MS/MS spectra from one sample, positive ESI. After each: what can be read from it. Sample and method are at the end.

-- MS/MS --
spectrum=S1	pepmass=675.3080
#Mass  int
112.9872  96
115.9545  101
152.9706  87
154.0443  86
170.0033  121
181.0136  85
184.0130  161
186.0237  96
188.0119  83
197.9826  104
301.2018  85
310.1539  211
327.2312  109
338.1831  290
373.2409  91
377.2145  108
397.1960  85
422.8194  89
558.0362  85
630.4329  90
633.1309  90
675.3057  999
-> No annotation. It comes off at 10.4 min.

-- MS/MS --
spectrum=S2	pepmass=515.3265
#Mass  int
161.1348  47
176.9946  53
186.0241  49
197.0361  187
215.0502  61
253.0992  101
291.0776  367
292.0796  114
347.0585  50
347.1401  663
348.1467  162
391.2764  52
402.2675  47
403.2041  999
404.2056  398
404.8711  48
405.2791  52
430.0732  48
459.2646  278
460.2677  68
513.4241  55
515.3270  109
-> C31H48O4P+; most likely C31H47O4P as [M+H]+. No structure assigned. Estimated probability 0.86. It comes off at 11.1 min.
Annotated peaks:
- 197.0361 = C9H10O3P+
- 291.0776 = C15H16O4P+
- 347.1401 = C19H24O4P+
- 403.2041 = C23H32O4P+
- 459.2646 = C27H40O4P+ loss of C4H8
- 515.3270 = C31H48O4P+ precursor
Ranked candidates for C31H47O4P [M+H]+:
- CC(=O)CP(=O)(Oc1ccc(C(C)(C)C)cc1C(C)(C)C)Oc1ccc(C(C)(C)C)cc1C(C)(C)C (in silico): 6%
- CC(C)(C)c1cc2c(c(C(C)(C)C)c1)OP(=O)(O)Oc1c(cc(C(C)(C)C)cc1C(C)(C)C)CCC2: 6%
- none of these: 88%

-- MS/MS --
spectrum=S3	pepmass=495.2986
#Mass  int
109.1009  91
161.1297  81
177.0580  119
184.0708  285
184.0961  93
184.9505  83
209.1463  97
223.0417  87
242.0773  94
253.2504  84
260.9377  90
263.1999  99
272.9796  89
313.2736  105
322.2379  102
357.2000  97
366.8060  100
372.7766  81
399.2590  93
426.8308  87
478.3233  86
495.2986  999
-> By mass alone: 109.1009 C8H13+. It comes off at 11.4 min.

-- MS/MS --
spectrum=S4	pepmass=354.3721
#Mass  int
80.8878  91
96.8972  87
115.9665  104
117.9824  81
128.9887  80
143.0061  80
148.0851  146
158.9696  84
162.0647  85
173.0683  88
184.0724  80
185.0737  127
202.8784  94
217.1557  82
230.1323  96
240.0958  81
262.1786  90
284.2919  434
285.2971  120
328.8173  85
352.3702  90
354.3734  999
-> Ion formula probably C23H48NO+. It comes off at 11.4 min.

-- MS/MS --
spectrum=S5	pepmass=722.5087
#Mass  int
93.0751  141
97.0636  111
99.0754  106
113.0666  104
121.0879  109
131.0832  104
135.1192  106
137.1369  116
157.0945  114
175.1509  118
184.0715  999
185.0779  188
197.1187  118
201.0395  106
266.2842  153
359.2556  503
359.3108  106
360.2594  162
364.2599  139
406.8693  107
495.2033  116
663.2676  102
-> Ion formula probably C41H73NO7P+. Likely class: Glycerophospholipids. Estimated probability 0.86. It comes off at 11.7 min.
Annotated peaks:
- 97.0636 = C6H9O+
- 184.0715 = C5H15NO4P+
- 266.2842 = C18H36N+
- 359.2556 = C23H35O3+

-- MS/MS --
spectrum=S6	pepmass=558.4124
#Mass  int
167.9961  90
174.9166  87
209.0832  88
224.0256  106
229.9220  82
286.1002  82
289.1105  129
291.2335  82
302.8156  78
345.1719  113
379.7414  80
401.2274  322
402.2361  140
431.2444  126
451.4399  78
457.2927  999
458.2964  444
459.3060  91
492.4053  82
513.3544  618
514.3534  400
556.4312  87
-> Ion formula probably C35H52N5O+. A better scan would help confirm this. Estimated probability 0.71. It comes off at 12.0 min.
Annotated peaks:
- 345.1719 = C21H21N4O+
- 457.2927 = C29H37N4O+
- 492.4053 = C31H50N5+ loss of C4H2O
- 513.3544 = C33H45N4O+ loss of C2H7N
- 514.3534 = C32H44N5O+ loss of C3H8
Ranked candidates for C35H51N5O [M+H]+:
- CCCCN(CCCC)C1=CC(=O)C(Nc2ccc(C(CC)N(C)C)cc2)=CC1=Nc1ccc(N(C)C(C)C)cc1: 11%
- CCCCN(CCCC)C1=CC(=O)C(=Nc2ccc(C(CC)N(C)C)cc2)CC1=Nc1ccc(N(C)C(C)C)cc1: 4%
- none of these: 85%

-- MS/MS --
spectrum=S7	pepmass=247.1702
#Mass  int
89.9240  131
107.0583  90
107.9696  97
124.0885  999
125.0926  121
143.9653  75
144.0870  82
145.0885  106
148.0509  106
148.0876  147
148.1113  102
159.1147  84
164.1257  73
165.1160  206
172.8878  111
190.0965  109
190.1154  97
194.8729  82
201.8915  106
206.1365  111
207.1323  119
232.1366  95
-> Ion formula probably C16H23O2+. Estimated probability 0.54. It comes off at 12.0 min.

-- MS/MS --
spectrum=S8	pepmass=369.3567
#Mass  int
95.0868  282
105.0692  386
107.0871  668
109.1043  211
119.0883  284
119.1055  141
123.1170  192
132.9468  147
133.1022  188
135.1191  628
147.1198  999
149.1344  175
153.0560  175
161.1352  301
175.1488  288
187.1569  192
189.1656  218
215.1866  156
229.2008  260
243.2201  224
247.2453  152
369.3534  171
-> By mass alone: 123.1170 C9H15+, 119.1055 C6H15O2+. It comes off at 12.0 min.

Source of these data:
Sample origin: Homo sapiens
MS platform: maXis
Sample: material: gastrointestinal mucosal biopsy or stool; method: organic extract, maXis
Title: Human dataset
Keywords: Human, Gastrointestinal tract
